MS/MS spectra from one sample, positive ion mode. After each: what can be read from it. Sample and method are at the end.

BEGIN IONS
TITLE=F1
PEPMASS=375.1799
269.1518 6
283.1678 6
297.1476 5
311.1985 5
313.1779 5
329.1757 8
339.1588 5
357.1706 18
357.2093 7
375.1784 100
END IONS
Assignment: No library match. No formula scored well. Mass differences fit H2O to 357.1706, 2 H2O to 339.1588, CH2O2 to 329.1757. Retention 7.1 min.

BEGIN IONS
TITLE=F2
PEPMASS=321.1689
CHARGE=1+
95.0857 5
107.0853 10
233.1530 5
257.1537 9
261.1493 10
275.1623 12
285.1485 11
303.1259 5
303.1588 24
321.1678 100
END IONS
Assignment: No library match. No formula scored well. Mass differences fit H2O to 303.1588, 2 H2O to 285.1485, CH2O2 + H2O to 257.1537. Small ions: 107.0853 C8H11+, 95.0857 C7H11+. Retention 7.3 min.

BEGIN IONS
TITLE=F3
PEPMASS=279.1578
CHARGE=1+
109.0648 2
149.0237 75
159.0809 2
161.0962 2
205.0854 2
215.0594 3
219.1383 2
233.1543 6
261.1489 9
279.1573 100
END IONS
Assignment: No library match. Candidate ion formulas, none certain: C10H24N4O3P+ (score 0.44, explains 79%). Retention 7.7 min.

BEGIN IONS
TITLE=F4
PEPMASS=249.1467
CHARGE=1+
95.0492 6 C6H7O+ (loss of C7H15NaO2)
119.0859 5 C9H11+ (loss of C4H11NaO3)
147.0806 5 C10H11O+ (loss of C3H11NaO2)
149.0605 6
161.0966 17 C11H13O+ (loss of C2H9NaO2)
165.0551 4
189.1278 6 C13H17O+ (loss of H5NaO2)
203.1442 5
231.1381 7
249.1469 100 C13H22NaO3+ precursor
END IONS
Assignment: C13H22NaO3+; most likely C13H22O3 as [M+Na]+. No structure assigned. Another ion of the same compound would help confirm this. Retention 7.7 min.

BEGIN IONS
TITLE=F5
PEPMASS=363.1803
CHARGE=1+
149.0236 72 C8H5O3+
161.0965 7 C11H13O+
211.1481 8 C16H19+ (loss of C4H8O6)
271.1694 8 C18H23O2+ (loss of C2H4O4)
299.1640 23 C19H23O3+ (loss of CH2O2 + H2O)
317.1738 24
327.1599 21 C20H23O4+ (loss of 2 H2O)
345.1353 9
345.1705 39 C20H25O5+ (loss of H2O)
363.1810 100 C20H27O6+ precursor
END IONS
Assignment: C20H27O6+; most likely C20H26O6 as [M+H]+. No structure assigned. Retention 6.7 min.

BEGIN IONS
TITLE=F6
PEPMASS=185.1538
81.0702 30 C6H9+ (loss of C5H12O2)
84.9600 96
85.0651 54 C5H9O+ (loss of C6H12O)
93.0701 29 C7H9+ (loss of C4H12O2)
95.0857 75 C7H11+ (loss of C4H10O2)
107.0859 33 C8H11+ (loss of C3H10O2)
109.1014 100 C8H13+ (loss of C3H8O2)
149.1329 44 C11H17+ (loss of 2 H2O)
167.1434 61 C11H19O+ (loss of H2O)
185.1540 71 C11H21O2+ precursor
END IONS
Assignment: C11H21O2+; most likely C11H20O2 as [M+H]+. No structure assigned. Retention 7.8 min.

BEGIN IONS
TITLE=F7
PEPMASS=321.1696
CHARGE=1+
107.0857 11 C8H11+
119.0853 11 C9H11+
157.1012 12 C12H13+ (loss of C6H12O5)
171.1172 13 C13H15+ (loss of C5H10O5)
243.1383 12 C16H19O2+ (loss of C2H6O3)
257.1529 20
275.1645 13 C17H23O3+ (loss of CH2O2)
285.1484 17 C18H21O3+ (loss of 2 H2O)
303.1587 32 C18H23O4+ (loss of H2O)
321.1687 100 C18H25O5+ precursor
END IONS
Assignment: C18H25O5+; most likely C18H24O5 as [M+H]+. No structure assigned. Retention 6.7 min.

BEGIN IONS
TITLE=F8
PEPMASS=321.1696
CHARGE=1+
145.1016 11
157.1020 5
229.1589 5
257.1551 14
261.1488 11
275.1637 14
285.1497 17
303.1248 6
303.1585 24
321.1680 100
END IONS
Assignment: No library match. No formula scored well. Mass differences fit H2O to 303.1585, 2 H2O to 285.1497, CH2O2 to 275.1637, C2H4O2 to 261.1488. Small ions: 157.1020 C12H13+, 145.1016 C11H13+. Retention 6.8 min.

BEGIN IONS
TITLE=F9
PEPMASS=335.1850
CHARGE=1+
133.1014 7 C10H13+
173.0966 6 C12H13O+ (loss of C7H14O4)
203.1053 6
271.1674 6
289.1792 13 C18H25O3+ (loss of CH2O2)
299.1646 6 C19H23O3+ (loss of 2 H2O)
317.1404 6
317.1750 23 C19H25O4+ (loss of H2O)
317.2095 7
335.1839 100 C19H27O5+ precursor
END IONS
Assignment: Ion formula probably C19H27O5+. Retention 7.8 min.

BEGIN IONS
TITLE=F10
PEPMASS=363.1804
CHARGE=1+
149.0235 61 C8H5O3+
271.1700 6 C18H23O2+ (loss of C2H4O4)
281.1530 6 C19H21O2+ (loss of CH6O4)
299.1639 20 C19H23O3+ (loss of CH2O2 + H2O)
299.1981 5
317.1758 23 C19H25O4+ (loss of CH2O2)
327.1601 13 C20H23O4+ (loss of 2 H2O)
345.1322 8
345.1704 37 C20H25O5+ (loss of H2O)
363.1792 100 C20H27O6+ precursor
END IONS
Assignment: C20H27O6+; most likely C20H26O6 as [M+H]+. No structure assigned. A better scan would help confirm this. Retention 7.0 min.

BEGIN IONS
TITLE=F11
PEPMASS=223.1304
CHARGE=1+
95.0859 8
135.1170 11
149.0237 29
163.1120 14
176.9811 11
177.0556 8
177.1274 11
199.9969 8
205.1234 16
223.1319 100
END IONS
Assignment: The ion is C11H20NaO3+. Another ion of the same compound would help confirm this. Retention 7.4 min.

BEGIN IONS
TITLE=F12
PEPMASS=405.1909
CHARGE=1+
83.0492 8 C5H7O+
159.0803 7 C11H11O+
159.1178 7 C12H15+
299.1634 7
313.1775 9
323.1586 7
359.1849 10 C21H27O5+ (loss of CH2O2)
373.1634 7
387.1793 11
405.1899 100 C22H29O7+ precursor
END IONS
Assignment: C22H29O7+; most likely C22H28O7 as [M+H]+. No structure assigned. Retention 7.1 min.
Possible structures for C22H28O7 [M+H]+ (probability): 0.26 Scytalidic-acid, CCCCCC1CC2=C(CC(O)(CCCC)CC3=C1C(=O)OC3=O)C(=O)OC2=O; 0.05 CC1C(=O)OC2CC34C5OC(=O)C3(OC3OC(=O)C(C)C34C(C(C)(C)C)C5C)C21; 0.69 other

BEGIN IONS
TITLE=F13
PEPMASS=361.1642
147.0806 5 C10H11O+
177.0907 4 C11H13O2+ (loss of C9H12O4)
255.1386 6 C17H19O2+ (loss of C3H6O4)
269.1540 11 C18H21O2+ (loss of C2H4O4)
297.1483 10 C19H21O3+ (loss of CH2O2 + H2O)
299.1619 4
315.1577 16
343.1541 18 C20H23O5+ (loss of H2O)
343.1910 10
361.1634 100 C20H25O6+ precursor
END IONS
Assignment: C20H25O6+; most likely C20H24O6 as [M+H]+. No structure assigned. Retention 6.8 min.
Possible structures for C20H24O6 [M+H]+ (probability): 0.06 CC12CCC3C(=CC4OC(=O)C5(C)C4C34CCC5(O)OC4)C1OCC2=O; 0.04 Quassinol, CC1=C(O)C2OC3(O)C(=O)CC(C)C4CC5OC(=O)C=C1C5(C)C2C43C; 0.90 other

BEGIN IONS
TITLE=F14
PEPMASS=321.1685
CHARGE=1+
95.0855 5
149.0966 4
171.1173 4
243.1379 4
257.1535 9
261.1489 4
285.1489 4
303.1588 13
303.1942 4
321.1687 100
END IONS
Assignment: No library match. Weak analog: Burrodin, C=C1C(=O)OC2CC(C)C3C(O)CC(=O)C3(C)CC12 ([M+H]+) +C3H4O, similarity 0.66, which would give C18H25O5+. No formula scored well. Mass differences fit H2O to 303.1588, CH2O2 + H2O to 257.1535. Small ions: 171.1173 C13H15+, 149.0966 C10H13O+, 95.0855 C7H11+. Retention 7.7 min.

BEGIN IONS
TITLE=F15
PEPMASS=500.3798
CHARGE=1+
115.0755 7 C6H11O2+
117.0913 100 C6H13O2+
175.1335 50 C9H19O3+
233.1751 19 C12H25O4+
433.7793 4
447.3469 7
483.3531 6 C24H51O9+ (loss of NH3)
END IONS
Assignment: Likely PPG (8), CC(O)COC(C)COC(C)COC(C)COC(C)COC(C)COC(C)COC(C)CO (C24H50O9, [M+NH4]+). Class: Organooxygen compounds. Retention 7.8 min.
Possible structures for C24H50O9 [M+NH4]+ (probability): 0.76 PPG (8), CC(O)COC(C)COC(C)COC(C)COC(C)COC(C)COC(C)COC(C)CO; 0.05 OCCCOCCCOCCCOCCCOCCCOCCCOCCCOCCCO; 0.04 CC(O)COC(C)COC(C)COC(C)COCC(C)OCC(C)OCC(C)OCC(C)O; 0.15 other

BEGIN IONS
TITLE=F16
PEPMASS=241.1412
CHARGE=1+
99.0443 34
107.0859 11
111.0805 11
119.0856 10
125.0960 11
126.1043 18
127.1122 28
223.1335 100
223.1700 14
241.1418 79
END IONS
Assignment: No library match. No formula scored well. Small ions: 127.1122 C8H15O+. Retention 7.7 min.

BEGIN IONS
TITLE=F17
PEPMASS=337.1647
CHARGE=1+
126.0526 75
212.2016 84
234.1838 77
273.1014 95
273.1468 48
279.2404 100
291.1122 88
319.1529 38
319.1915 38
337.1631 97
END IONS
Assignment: The ion is C18H25O6+. A better scan would help confirm this. Retention 7.1 min.

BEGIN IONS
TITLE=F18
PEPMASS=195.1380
89.0599 74
107.0858 58 C8H11+ (loss of C4H8O2)
121.1013 87 C9H13+ (loss of C3H6O2)
135.0440 61
135.1171 70 C10H15+ (loss of C2H4O2)
136.0474 100
137.0963 96 C9H13O+ (loss of C3H6O)
149.1325 59 C11H17+ (loss of CH2O2)
177.1273 67 C12H17O+ (loss of H2O)
195.1385 58 C12H19O2+ precursor
END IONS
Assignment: The ion is C12H19O2+. Retention 6.9 min.

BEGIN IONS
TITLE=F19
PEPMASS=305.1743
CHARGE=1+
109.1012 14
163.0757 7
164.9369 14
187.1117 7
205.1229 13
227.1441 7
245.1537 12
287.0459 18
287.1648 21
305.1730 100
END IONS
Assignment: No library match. No formula scored well. Mass differences fit H2O to 287.1648, C2H4O2 to 245.1537. Small ions: 109.1012 C8H13+. Retention 7.8 min.

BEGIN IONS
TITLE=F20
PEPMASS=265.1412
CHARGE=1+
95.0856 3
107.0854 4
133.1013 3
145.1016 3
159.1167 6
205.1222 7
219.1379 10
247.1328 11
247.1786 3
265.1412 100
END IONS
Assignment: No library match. No formula scored well. Small ions: 107.0854 C8H11+, 95.0856 C7H11+. Retention 7.6 min.

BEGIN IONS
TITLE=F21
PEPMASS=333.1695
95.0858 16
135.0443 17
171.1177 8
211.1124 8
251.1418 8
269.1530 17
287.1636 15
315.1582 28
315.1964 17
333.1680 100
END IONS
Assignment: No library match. No formula scored well. Mass differences fit H2O to 315.1582, CH2O2 to 287.1636, CH2O2 + H2O to 269.1530, C6H10O5 to 171.1177. Small ions: 171.1177 C13H15+, 95.0858 C7H11+. Retention 7.3 min.

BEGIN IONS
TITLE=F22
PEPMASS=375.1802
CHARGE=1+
95.0490 5 C6H7O+
107.0856 5 C8H11+
265.1578 5
311.1636 6 C20H23O3+ (loss of CH2O2 + H2O)
329.1757 12 C20H25O4+ (loss of CH2O2)
339.1615 8
357.1312 6
357.1700 17 C21H25O5+ (loss of H2O)
357.2090 7
375.1790 100 C21H27O6+ precursor
END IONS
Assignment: C21H27O6+; most likely C21H26O6 as [M+H]+. No structure assigned. Retention 6.8 min.
Possible structures for C21H26O6 [M+H]+ (probability): 0.08 CC12OCC3OC(=O)C4CC=C5CC(O)CCC5(C)C4CC=C(C(=O)O1)C32; 0.07 C=C1OC2CC3C4(C)CC(c5ccoc5)OC(=O)C4CCC3(C)C1(O)C2O; 0.04 C=C1C=C(C)C2CC3OC(=O)CC4C(=C)C(O)C5(O)OCC34C5C2(C)C1O; 0.81 other

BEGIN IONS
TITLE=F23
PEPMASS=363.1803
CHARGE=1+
149.0236 60 C8H5O3+
239.1433 13 C17H19O+ (loss of C3H8O5)
257.1533 13 C17H21O2+ (loss of C3H6O4)
271.1696 14 C18H23O2+ (loss of C2H4O4)
299.1639 23 C19H23O3+ (loss of CH2O2 + H2O)
317.1757 18 C19H25O4+ (loss of CH2O2)
327.1594 17 C20H23O4+ (loss of 2 H2O)
345.1330 12
345.1703 42 C20H25O5+ (loss of H2O)
363.1795 100 C20H27O6+ precursor
END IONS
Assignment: C20H27O6+; most likely C20H26O6 as [M+H]+. No structure assigned. A better scan would help confirm this. Retention 6.6 min.

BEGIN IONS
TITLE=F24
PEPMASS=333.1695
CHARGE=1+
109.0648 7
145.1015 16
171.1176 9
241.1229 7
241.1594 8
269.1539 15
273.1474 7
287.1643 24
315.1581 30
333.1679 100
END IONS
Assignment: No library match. No formula scored well. Mass differences fit H2O to 315.1581, CH2O2 to 287.1643, CH2O2 + H2O to 269.1539, C6H10O5 to 171.1176. Small ions: 171.1176 C13H15+, 145.1015 C11H13+, 109.0648 C7H9O+. Retention 7.2 min.

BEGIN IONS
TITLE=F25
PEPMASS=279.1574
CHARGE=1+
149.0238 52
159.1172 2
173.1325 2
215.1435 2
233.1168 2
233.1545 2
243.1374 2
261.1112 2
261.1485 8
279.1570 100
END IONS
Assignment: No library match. Candidate ion formulas, none certain: C10H24N4O3P+ (score 0.33, explains 83%). Retention 7.5 min.

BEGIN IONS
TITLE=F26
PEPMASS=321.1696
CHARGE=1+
95.0494 8 C6H7O+
173.0969 10 C12H13O+ (loss of C6H12O4)
177.0916 9 C11H13O2+ (loss of C7H12O3)
215.1438 15 C15H19O+ (loss of C3H6O4)
257.1532 16 C17H21O2+ (loss of CH2O2 + H2O)
261.1490 15 C16H21O3+ (loss of C2H4O2)
275.1640 23 C17H23O3+ (loss of CH2O2)
285.1489 18 C18H21O3+ (loss of 2 H2O)
303.1581 23
321.1685 100 C18H25O5+ precursor
END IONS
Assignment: C18H25O5+; most likely C18H24O5 as [M+H]+. No structure assigned. Retention 7.6 min.

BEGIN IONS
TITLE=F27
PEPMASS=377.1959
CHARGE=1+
271.1686 4
313.1437 4 C19H21O4+ (loss of C2H8O2)
313.1792 5 C20H25O3+ (loss of CH2O2 + H2O)
331.1906 12 C20H27O4+ (loss of CH2O2)
341.1390 5
341.1770 11
345.1686 4
359.1486 9
359.1870 11 C21H27O5+ (loss of H2O)
377.1951 100 C21H29O6+ precursor
END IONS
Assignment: C21H29O6+; most likely C21H28O6 as [M+H]+. No structure assigned. Retention 7.2 min.

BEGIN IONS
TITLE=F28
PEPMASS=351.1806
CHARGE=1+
121.1012 23 C9H13+
171.1173 18 C13H15+ (loss of C6H12O6)
245.1537 18 C16H21O2+ (loss of C3H6O4)
259.1325 19 C16H19O3+ (loss of C3H8O3)
259.1688 20 C17H23O2+ (loss of C2H4O4)
287.1648 34 C18H23O3+ (loss of CH2O2 + H2O)
305.1738 29
315.1597 22 C19H23O4+ (loss of 2 H2O)
333.1700 35 C19H25O5+ (loss of H2O)
351.1788 100 C19H27O6+ precursor
END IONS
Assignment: C19H27O6+; most likely C19H26O6 as [M+H]+. No structure assigned. Retention 6.8 min.

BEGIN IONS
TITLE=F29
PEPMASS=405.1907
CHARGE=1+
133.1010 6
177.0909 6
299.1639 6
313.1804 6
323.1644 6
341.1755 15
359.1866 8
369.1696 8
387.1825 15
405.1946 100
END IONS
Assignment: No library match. No formula scored well. Mass differences fit 2 H2O to 369.1696, CH2O2 to 359.1866, CH2O2 + H2O to 341.1755. Small ions: 133.1010 C10H13+. Retention 6.5 min.

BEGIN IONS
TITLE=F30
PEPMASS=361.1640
119.0860 5 C9H11+
255.1382 11 C17H19O2+ (loss of C3H6O4)
269.1530 5 C18H21O2+ (loss of C2H4O4)
283.1337 4 C18H19O3+ (loss of C2H6O3)
297.1486 11 C19H21O3+ (loss of CH2O2 + H2O)
315.1589 13 C19H23O4+ (loss of CH2O2)
325.1458 8
343.1543 25 C20H23O5+ (loss of H2O)
343.1922 9
361.1637 100 C20H25O6+ precursor
END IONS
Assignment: C20H25O6+; most likely C20H24O6 as [M+H]+. No structure assigned. Retention 6.7 min.

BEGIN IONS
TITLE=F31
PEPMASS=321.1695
107.0855 15 C8H11+
159.1172 17 C12H15+ (loss of C6H10O5)
211.1479 14 C16H19+ (loss of C2H6O5)
243.1376 17 C16H19O2+ (loss of C2H6O3)
257.1529 26
261.1483 14 C16H21O3+ (loss of C2H4O2)
275.1645 33 C17H23O3+ (loss of CH2O2)
285.1489 24 C18H21O3+ (loss of 2 H2O)
303.1590 45 C18H23O4+ (loss of H2O)
321.1685 100 C18H25O5+ precursor
END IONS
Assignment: C18H25O5+; most likely C18H24O5 as [M+H]+. No structure assigned. Retention 6.9 min.

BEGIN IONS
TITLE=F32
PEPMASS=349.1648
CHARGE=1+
227.1192 25
257.1537 16 C17H21O2+ (loss of C2H4O4)
285.1486 30 C18H21O3+ (loss of CH2O2 + H2O)
289.1438 11 C17H21O4+ (loss of C2H4O2)
299.1026 78
303.1586 26 C18H23O4+ (loss of CH2O2)
313.1430 15 C19H21O4+ (loss of 2 H2O)
331.1534 39 C19H23O5+ (loss of H2O)
331.1917 19
349.1636 100 C19H25O6+ precursor
END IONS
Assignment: The ion is C19H25O6+. Retention 6.6 min.

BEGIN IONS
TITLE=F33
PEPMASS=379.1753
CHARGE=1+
229.1220 9 C15H17O2+ (loss of C5H10O5)
269.1536 22 C18H21O2+ (loss of C2H6O5)
297.1483 10 C19H21O3+ (loss of CH6O4)
301.1440 17 C18H21O4+ (loss of C2H6O3)
315.1583 42
333.1693 17 C19H25O5+ (loss of CH2O2)
343.1557 29 C20H23O5+ (loss of 2 H2O)
361.1649 40 C20H25O6+ (loss of H2O)
361.2033 17
379.1739 100 C20H27O7+ precursor
END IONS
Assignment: C20H27O7+; most likely C20H26O7 as [M+H]+. No structure assigned. Retention 6.6 min.

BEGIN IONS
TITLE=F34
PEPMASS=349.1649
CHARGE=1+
123.0809 18 C8H11O+
157.1015 18 C12H13+ (loss of C7H12O6)
257.1507 30
285.1497 28 C18H21O3+ (loss of CH2O2 + H2O)
285.1849 18
303.1584 26 C18H23O4+ (loss of CH2O2)
313.1800 22
331.1536 48 C19H23O5+ (loss of H2O)
331.1917 24
349.1637 100 C19H25O6+ precursor
END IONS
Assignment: C19H25O6+; most likely C19H24O6 as [M+H]+. No structure assigned. Retention 7.0 min.

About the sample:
Source given for the study: environmental samples
Instrument: Q-Exactive
Preparation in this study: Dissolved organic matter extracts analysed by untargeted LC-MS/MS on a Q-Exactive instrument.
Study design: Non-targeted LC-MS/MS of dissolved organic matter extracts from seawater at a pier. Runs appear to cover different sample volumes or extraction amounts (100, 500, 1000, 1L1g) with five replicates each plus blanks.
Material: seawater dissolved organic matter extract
Method: Q-Exactive LC-MS/MS
Study: DOM Scripps Pier - 02162016
Repository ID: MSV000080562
